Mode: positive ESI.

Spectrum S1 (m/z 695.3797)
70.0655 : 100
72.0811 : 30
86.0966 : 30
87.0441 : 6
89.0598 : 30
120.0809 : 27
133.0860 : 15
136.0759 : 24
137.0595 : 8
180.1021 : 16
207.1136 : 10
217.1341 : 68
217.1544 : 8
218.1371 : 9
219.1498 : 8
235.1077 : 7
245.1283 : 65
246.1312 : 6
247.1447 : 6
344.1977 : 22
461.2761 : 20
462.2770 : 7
Best ion formula, uncertain: C36H51N6O8+. This scan alone may not settle the call. RT 181 s.
Peaks: 70.0655 = C4H8N+ | 72.0811 = C4H10N+ | 86.0966 = C5H12N+ | 87.0441 = C4H7O2+ | 120.0809 = C8H10N+ | 136.0759 = C8H10NO+ | 137.0595 = C8H9O2+ | 180.1021 = C10H14NO2+ | 207.1136 = C11H15N2O2+ | 217.1341 = C13H17N2O+ | 217.1544 = C10H21N2O3+ | 219.1498 = C13H19N2O+ | 235.1077 = C12H15N2O3+ | 245.1283 = C14H17N2O2+ | 247.1447 = C14H19N2O2+ | 344.1977 = C19H26N3O3+ | 461.2761 = C24H37N4O5+
Structure candidates for C36H50N6O8 [M+H]+, most likely first: 0.14 CC(NC(=O)C(N)Cc1ccc(O)cc1)C(=O)N1CCCC1C(=O)NC(Cc1ccccc1)C(=O)NC(C(=O)NC(C(=O)O)C(C)C)C(C)C (in silico) | 0.86 none of these

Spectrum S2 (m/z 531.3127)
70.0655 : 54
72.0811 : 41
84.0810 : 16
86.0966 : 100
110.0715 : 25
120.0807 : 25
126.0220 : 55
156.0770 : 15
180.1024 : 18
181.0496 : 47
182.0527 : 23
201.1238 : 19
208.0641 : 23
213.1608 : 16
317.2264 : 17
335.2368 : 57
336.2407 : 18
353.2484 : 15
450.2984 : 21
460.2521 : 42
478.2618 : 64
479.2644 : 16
Best ion formula, uncertain: C26H47N2O7S+. RT 182 s.
Peaks: 70.0655 = C4H8N+ | 72.0811 = C4H10N+ | 84.0810 = C5H10N+ | 86.0966 = C5H12N+ | 120.0807 = C8H10N+ | 126.0220 = C2H8NO3S+ | 180.1024 = C10H14NO2+ | 181.0496 = C9H9O4+ | 201.1238 = C9H17N2O3+ | 208.0641 = C7H14NO4S+ | 213.1608 = C11H21N2O2+ | 450.2984 = C26H42O6+• | 460.2521 = C26H38NO4S+ (loss of H9NO3) | 478.2618 = C26H40NO5S+ (loss of 2 H2O + NH3)
Structure candidates for C26H43NO7S [M+NH4]+, most likely first: 0.39 7-oxo-taurodeoxycholate, CC(CCC(=O)NCCS(=O)(=O)O)C1CCC2C3C(=O)CC4CC(O)CCC4(C)C3CC(O)C12C | 0.61 none of these

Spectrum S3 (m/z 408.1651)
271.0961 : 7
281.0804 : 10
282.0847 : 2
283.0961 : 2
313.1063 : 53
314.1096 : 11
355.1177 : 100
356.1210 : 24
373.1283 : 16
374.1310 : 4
[M+NH4]+ of C20H22O8; best candidate, uncertain: COc1cc(CCC(=O)O)cc(-c2cc(CCC(=O)O)cc(OC)c2O)c1O. Likely class: Phenylpropanoic acids. RT 182 s.
Peaks: 271.0961 = C16H15O4+ (loss of C4H11NO4) | 281.0804 = C17H13O4+ (loss of C3H13NO4) | 313.1063 = C18H17O5+ (loss of C2H9NO3) | 355.1177 = C20H19O6+ (loss of 2 H2O + NH3) | 373.1283 = C20H21O7+ (loss of H2O + NH3)
Structure candidates for C20H22O8 [M+NH4]+, most likely first: 0.64 COc1cc(CCC(=O)O)cc(-c2cc(CCC(=O)O)cc(OC)c2O)c1O | 0.36 none of these

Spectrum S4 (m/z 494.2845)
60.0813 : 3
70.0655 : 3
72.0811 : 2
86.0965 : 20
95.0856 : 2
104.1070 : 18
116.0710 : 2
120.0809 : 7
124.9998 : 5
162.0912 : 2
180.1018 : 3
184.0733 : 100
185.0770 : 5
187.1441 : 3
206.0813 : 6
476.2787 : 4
C23H45NO8P+; most likely C23H44NO8P as [M+H]+. No structure assigned. Likely class: Glycerophospholipids. RT 183 s.
Peaks: 86.0965 = C5H12N+ | 104.1070 = C5H14NO+ | 120.0809 = C8H10N+ | 124.9998 = C2H6O4P+ | 184.0733 = C5H15NO4P+ | 206.0813 = C11H12NO3+

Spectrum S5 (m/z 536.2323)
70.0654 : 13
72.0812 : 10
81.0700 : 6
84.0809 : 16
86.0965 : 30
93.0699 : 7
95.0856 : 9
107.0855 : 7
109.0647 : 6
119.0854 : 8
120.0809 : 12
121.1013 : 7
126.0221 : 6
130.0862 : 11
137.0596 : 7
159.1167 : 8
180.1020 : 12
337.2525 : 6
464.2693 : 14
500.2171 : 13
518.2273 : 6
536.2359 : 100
Fragments with one fitting formula: 159.1167 C12H15+, 130.0862 C6H12NO2+, 121.1013 C9H13+, 120.0809 C8H10N+, 119.0854 C9H11+, 107.0855 C8H11+, 95.0856 C7H11+, 93.0699 C7H9+, 86.0965 C5H12N+, 84.0809 C5H10N+, 81.0700 C6H9+, 72.0812 C4H10N+, 70.0654 C4H8N+. RT 183 s.

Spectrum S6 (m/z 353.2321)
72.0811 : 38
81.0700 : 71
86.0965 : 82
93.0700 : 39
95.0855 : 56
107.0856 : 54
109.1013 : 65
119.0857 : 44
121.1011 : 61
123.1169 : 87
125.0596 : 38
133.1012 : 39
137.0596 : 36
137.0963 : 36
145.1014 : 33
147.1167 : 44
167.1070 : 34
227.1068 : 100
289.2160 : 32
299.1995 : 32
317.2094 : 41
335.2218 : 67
Precursor loses H2O to 335.2218, 3 H2O to 299.1995, CH2O2 + H2O to 289.2160. Fragments with one fitting formula: 147.1167 C11H15+, 145.1014 C11H13+, 137.0963 C9H13O+, 133.1012 C10H13+, 123.1169 C9H15+, 121.1011 C9H13+, 119.0857 C9H11+, 109.1013 C8H13+, 107.0856 C8H11+, 95.0855 C7H11+, 93.0700 C7H9+, 86.0965 C5H12N+, 81.0700 C6H9+, 72.0811 C4H10N+. RT 183 s.

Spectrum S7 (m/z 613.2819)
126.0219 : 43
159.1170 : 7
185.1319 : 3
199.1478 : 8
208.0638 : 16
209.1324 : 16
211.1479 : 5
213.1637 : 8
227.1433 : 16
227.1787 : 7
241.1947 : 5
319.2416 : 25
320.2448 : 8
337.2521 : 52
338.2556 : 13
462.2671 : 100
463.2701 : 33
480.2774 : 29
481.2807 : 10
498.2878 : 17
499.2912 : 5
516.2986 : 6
Composition C26H49N2O10S2+; not identified further. Likely class: Steroids and steroid derivatives. RT 184 s.
Peaks: 126.0219 = C2H8NO3S+ | 159.1170 = C12H15+ | 199.1478 = C15H19+ | 208.0638 = C7H14NO4S+ | 211.1479 = C16H19+ | 213.1637 = C16H21+ | 227.1433 = C16H19O+ | 227.1787 = C17H23+ | 241.1947 = C18H25+ | 516.2986 = C26H46NO7S+ (loss of H3NO3S)

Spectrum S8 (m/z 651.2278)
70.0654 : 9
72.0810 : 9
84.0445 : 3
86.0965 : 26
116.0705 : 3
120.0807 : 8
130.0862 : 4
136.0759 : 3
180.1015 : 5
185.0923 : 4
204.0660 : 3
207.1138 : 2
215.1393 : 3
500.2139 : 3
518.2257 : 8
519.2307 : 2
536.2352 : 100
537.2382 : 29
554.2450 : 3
Fragments with one fitting formula: 120.0807 C8H10N+, 86.0965 C5H12N+, 72.0810 C4H10N+, 70.0654 C4H8N+. RT 186 s.

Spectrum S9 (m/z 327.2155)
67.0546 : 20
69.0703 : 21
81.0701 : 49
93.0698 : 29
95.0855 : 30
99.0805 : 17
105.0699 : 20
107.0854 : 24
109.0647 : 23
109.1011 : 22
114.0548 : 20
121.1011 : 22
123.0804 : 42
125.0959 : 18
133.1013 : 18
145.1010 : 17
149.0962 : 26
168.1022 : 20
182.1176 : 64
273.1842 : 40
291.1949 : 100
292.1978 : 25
Precursor loses 2 H2O to 291.1949, 3 H2O to 273.1842. Fragments with one fitting formula: 149.0962 C10H13O+, 145.1010 C11H13+, 133.1013 C10H13+, 121.1011 C9H13+, 114.0548 C5H8NO2+, 109.1011 C8H13+, 107.0854 C8H11+, 105.0699 C8H9+, 99.0805 C6H11O+, 95.0855 C7H11+, 93.0698 C7H9+, 81.0701 C6H9+, 69.0703 C5H9+, 67.0546 C5H7+. RT 188 s.

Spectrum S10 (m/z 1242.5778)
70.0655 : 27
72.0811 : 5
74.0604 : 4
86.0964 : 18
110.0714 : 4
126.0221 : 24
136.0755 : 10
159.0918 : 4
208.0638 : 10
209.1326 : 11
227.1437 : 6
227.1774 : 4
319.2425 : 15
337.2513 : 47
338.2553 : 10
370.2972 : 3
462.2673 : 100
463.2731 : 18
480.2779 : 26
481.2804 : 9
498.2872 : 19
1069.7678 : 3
Fragments with one fitting formula: 86.0964 C5H12N+, 72.0811 C4H10N+, 70.0655 C4H8N+. RT 188 s.

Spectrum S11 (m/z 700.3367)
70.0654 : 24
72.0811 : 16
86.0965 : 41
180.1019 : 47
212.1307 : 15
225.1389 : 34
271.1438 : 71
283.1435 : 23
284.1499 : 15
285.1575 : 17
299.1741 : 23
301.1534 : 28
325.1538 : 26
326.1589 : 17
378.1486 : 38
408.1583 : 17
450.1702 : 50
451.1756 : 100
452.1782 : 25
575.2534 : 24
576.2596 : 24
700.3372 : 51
Fragments with one fitting formula: 86.0965 C5H12N+, 72.0811 C4H10N+, 70.0654 C4H8N+. RT 189 s.

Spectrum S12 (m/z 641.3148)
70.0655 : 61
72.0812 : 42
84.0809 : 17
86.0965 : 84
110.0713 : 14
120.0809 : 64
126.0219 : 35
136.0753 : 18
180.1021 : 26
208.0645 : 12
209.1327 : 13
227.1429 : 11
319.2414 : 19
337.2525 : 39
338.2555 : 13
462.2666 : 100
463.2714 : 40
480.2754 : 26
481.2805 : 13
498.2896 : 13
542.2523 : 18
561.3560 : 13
Precursor loses SO3 to 561.3560. Fragments with one fitting formula: 120.0809 C8H10N+, 86.0965 C5H12N+, 84.0809 C5H10N+, 72.0812 C4H10N+, 70.0655 C4H8N+. RT 189 s.

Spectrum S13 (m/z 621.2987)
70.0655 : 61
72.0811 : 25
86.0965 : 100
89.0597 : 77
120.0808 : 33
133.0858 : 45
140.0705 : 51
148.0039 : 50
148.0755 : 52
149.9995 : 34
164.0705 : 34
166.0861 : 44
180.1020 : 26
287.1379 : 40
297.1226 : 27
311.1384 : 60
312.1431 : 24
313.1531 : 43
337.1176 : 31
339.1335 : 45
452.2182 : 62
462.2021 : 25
Fragments with one fitting formula: 120.0808 C8H10N+, 89.0597 C4H9O2+, 86.0965 C5H12N+, 72.0811 C4H10N+, 70.0655 C4H8N+. RT 189 s.

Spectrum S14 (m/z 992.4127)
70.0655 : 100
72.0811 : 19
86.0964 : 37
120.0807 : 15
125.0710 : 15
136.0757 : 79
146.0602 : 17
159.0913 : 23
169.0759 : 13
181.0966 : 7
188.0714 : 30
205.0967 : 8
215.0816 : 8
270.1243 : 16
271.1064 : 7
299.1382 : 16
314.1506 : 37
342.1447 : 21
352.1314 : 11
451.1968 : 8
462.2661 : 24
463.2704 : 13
[M+H]+ of C50H57N9O13; probably Legumenin, CC(C)C1NC(=O)C2NC(=O)C(Cc3ccc(O)cc3)NC(=O)C3CCCN3C(=O)C3CC(Oc4ccc(cc4)CC(NC1=O)C(=O)NC(C(C)O)C(=O)NC(C(=O)O)Cc1cn2c2ccccc12)C(=O)N3 or a near isomer. RT 190 s.
Peaks: 70.0655 = C4H8N+ | 72.0811 = C4H10N+ | 86.0964 = C5H12N+ | 120.0807 = C8H10N+ | 125.0710 = C6H9N2O+ | 136.0757 = C8H10NO+ | 146.0602 = C9H8NO+ | 159.0913 = C10H11N2+ | 169.0759 = C11H9N2+ | 181.0966 = C9H13N2O2+ | 188.0714 = C11H10NO2+ | 205.0967 = C11H13N2O2+ | 215.0816 = C12H11N2O2+ | 270.1243 = C15H16N3O2+ | 299.1382 = C17H19N2O3+ | 314.1506 = C17H20N3O3+
Structure candidates for C50H57N9O13 [M+H]+, most likely first: 0.38 Legumenin, CC(C)C1NC(=O)C2NC(=O)C(Cc3ccc(O)cc3)NC(=O)C3CCCN3C(=O)C3CC(Oc4ccc(cc4)CC(NC1=O)C(=O)NC(C(C)O)C(=O)NC(C(=O)O)Cc1cn2c2ccccc12)C(=O)N3 | 0.62 none of these

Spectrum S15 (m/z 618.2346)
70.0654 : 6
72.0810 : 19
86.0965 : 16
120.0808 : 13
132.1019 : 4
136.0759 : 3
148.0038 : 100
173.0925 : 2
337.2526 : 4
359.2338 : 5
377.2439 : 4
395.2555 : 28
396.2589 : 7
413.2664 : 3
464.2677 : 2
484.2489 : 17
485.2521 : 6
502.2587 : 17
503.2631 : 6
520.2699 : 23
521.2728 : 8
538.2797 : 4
C26H45NNaO10S2+; most likely C26H45NO10S2 as [M+Na]+. No structure assigned. This scan alone may not settle the call. RT 191 s.
Peaks: 70.0654 = C4H8N+ | 72.0810 = C4H10N+ | 86.0965 = C5H12N+ | 120.0808 = C8H10N+ | 132.1019 = C6H14NO2+ | 520.2699 = C26H43NNaO6S+ (loss of H2O4S) | 538.2797 = C26H45NNaO7S+ (loss of SO3)
Structure candidates for C26H45NO10S2 [M+Na]+, most likely first: 0.10 3-Sulfocholyltaurine, CC(CCC(=O)NCCS(=O)(=O)O)C1CCC2C3C(O)CC4CC(OS(=O)(=O)O)CCC4(C)C3CC(O)C12C | 0.06 CC(CCC(=O)NCCS(=O)(=O)O)C1CCC2C3C(OS(=O)(=O)O)CC4CC(O)CCC4(C)C3CC(O)C12C | 0.05 CC(CCC(=O)NCCS(=O)(=O)O)C1CCC2C3C(OS(=O)(=O)O)C(O)C4CC(O)CCC4(C)C3CCC12C | 0.79 none of these

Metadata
Source: Mus musculus
Mass spectrometer: Q Exactive
Study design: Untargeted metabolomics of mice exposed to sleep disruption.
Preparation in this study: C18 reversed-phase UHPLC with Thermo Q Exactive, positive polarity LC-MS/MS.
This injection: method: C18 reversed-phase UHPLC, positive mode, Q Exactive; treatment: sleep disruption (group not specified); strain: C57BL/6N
Title: ONR MouseStudy
